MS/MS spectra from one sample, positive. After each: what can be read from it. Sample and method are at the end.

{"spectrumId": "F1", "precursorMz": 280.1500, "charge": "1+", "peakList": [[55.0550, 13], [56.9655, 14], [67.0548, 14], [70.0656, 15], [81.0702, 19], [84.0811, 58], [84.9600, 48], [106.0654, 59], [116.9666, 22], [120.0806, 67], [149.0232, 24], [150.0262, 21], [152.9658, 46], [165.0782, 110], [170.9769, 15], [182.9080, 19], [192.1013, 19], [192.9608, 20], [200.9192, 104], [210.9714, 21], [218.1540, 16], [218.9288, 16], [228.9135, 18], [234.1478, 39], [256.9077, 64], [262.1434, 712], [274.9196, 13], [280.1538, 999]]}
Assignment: Reads as inorganic or metal-containing ion. A better scan would help confirm this. Estimated probability 0.78. Retention time: 2.9 min.

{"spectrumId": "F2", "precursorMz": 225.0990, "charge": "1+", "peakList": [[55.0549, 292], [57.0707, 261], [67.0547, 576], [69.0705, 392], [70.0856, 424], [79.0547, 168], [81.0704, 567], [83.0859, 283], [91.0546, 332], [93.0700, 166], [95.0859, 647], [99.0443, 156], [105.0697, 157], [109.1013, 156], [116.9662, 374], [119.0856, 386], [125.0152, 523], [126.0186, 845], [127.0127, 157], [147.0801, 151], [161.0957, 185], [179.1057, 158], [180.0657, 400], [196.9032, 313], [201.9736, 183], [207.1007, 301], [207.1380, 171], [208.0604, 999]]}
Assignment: Fragments with one fitting formula: 119.0856 C9H11+, 109.1013 C8H13+, 95.0859 C7H11+, 93.0700 C7H9+, 91.0546 C7H7+, 83.0859 C6H11+, 81.0704 C6H9+, 79.0547 C6H7+, 69.0705 C5H9+, 67.0547 C5H7+, 57.0707 C4H9+, 55.0549 C4H7+. Candidate ion formulas, none certain: C9H13N4O3+ (69% of fragment height). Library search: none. Retention time: 3.0 min.

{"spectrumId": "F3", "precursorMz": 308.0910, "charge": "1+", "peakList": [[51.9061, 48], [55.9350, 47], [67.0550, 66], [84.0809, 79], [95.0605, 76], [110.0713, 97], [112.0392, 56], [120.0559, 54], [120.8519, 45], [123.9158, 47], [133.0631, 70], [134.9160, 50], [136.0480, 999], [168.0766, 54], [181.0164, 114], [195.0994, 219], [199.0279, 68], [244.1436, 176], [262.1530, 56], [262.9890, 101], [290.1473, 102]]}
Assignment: Fragments with one fitting formula: 95.0605 C5H7N2+, 84.0809 C5H10N+, 67.0550 C5H7+. Formula: undetermined. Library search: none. Retention time: 3.0 min.

{"spectrumId": "F4", "precursorMz": 317.2090, "charge": "1+", "peakList": [[55.0550, 64, "C4H7+"], [56.9655, 72], [67.0549, 74, "C5H7+"], [68.0500, 383, "C4H6N+"], [69.0343, 52, "C4H5O+"], [70.0657, 342, "C4H8N+"], [81.0705, 60, "C6H9+"], [82.0656, 64, "C5H8N+"], [84.0444, 50, "C4H6NO+"], [84.0812, 600, "C5H10N+"], [84.9603, 54], [85.0290, 57, "C4H5O2+"], [91.0547, 107, "C7H7+"], [93.1154, 60], [97.0648, 75, "C6H9O+"], [107.0866, 51, "C8H11+"], [108.0811, 76, "C7H10N+"], [114.0552, 999, "C5H8NO2+"], [114.1280, 88, "C7H16N+"], [116.0709, 58, "C5H10NO2+"], [128.0706, 226, "C6H10NO2+"], [158.0959, 69, "C11H12N+"], [266.8732, 52], [271.1435, 77], [281.8599, 66], [293.8605, 64], [299.1354, 171], [317.2112, 277, "C15H29N2O5+ precursor"]]}
Assignment: Ion C15H29N2O5+, likely [M+H]+ of C15H28N2O5; structure open. A better scan would help confirm this. Estimated probability 0.88. Retention time: 3.0 min.
Possible structures for C15H28N2O5 [M+H]+ (probability): 9-[[(5S)-5-amino-5-carboxypentyl]amino]-9-oxononanoic acid, NC(CCCCNC(=O)CCCCCCCC(=O)O)C(=O)O (0.28); 9-[[(1S)-5-amino-1-carboxypentyl]amino]-9-oxononanoic acid, NCCCCC(NC(=O)CCCCCCCC(=O)O)C(=O)O (in silico) (0.10); none of these (0.62)

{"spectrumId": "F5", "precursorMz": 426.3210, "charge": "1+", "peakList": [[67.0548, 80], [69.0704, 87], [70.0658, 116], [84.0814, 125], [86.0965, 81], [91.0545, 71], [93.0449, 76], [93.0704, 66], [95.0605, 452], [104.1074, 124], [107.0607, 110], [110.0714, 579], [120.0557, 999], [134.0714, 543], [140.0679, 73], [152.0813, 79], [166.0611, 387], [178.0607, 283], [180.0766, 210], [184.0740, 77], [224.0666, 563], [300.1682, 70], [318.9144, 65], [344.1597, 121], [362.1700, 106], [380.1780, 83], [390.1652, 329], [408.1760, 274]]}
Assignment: Fragments with one fitting formula: 104.1074 C5H14NO+, 95.0605 C5H7N2+, 93.0704 C7H9+, 91.0545 C7H7+, 86.0965 C5H12N+, 84.0814 C5H10N+, 70.0658 C4H8N+, 69.0704 C5H9+, 67.0548 C5H7+. Formula: undetermined. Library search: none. Retention time: 3.0 min.

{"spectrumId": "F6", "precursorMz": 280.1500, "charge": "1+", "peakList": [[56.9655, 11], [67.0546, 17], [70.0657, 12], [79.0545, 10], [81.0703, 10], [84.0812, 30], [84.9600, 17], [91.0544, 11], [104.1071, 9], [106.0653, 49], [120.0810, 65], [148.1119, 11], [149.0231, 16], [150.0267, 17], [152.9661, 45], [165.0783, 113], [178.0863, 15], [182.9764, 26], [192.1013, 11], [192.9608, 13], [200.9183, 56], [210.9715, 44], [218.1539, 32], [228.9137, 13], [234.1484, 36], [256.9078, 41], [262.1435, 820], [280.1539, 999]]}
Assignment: Reads as inorganic or metal-containing ion. A better scan would help confirm this. Estimated probability 0.78. Retention time: 3.0 min.

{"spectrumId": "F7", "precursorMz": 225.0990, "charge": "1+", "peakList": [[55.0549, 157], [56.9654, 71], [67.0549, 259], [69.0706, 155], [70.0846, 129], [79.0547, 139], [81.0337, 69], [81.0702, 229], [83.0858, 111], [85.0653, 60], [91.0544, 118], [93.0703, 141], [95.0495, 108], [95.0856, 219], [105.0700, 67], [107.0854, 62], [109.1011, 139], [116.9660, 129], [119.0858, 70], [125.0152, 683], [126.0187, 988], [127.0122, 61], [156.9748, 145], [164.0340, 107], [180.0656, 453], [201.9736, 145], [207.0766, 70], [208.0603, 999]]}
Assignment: Fragments with one fitting formula: 126.0187 C5H4NO3+, 119.0858 C9H11+, 105.0700 C8H9+, 95.0856 C7H11+, 93.0703 C7H9+, 91.0544 C7H7+, 83.0858 C6H11+, 81.0702 C6H9+, 79.0547 C6H7+, 69.0706 C5H9+, 67.0549 C5H7+, 55.0549 C4H7+. Formula: undetermined. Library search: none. Retention time: 3.0 min.

{"spectrumId": "F8", "precursorMz": 308.0910, "charge": "1+", "peakList": [[67.0547, 114, "C5H7+"], [70.0346, 397], [70.0657, 125, "C4H8N+"], [81.0702, 145, "C6H9+"], [84.0447, 105, "C4H6NO+"], [84.0810, 114, "C5H10N+"], [84.9600, 92], [95.0610, 83, "C5H7N2+"], [95.0855, 123, "C7H11+"], [97.1327, 73], [104.1072, 386, "C5H14NO+"], [105.0702, 110, "C8H9+"], [108.0141, 69], [109.0762, 87, "C6H9N2+"], [110.0711, 104, "C5H8N3+"], [136.0482, 999], [181.0173, 123, "C5H9O5S+"], [195.1001, 295], [199.0267, 111, "C5H11O6S+"], [200.1779, 73], [244.1422, 134], [280.9996, 80]]}
Assignment: Tentative composition C10H18N3O6S+. Estimated probability 0.51. Retention time: 3.0 min.

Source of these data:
Species: Papio
MS platform: Q Exactive
Preparation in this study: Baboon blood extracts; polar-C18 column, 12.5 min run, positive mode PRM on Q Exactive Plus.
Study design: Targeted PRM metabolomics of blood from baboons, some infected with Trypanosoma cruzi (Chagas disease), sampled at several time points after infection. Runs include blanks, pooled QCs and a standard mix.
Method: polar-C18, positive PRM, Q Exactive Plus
Material: blood
Data set: Massive UTEP BB Pos PRM 04192019
Repository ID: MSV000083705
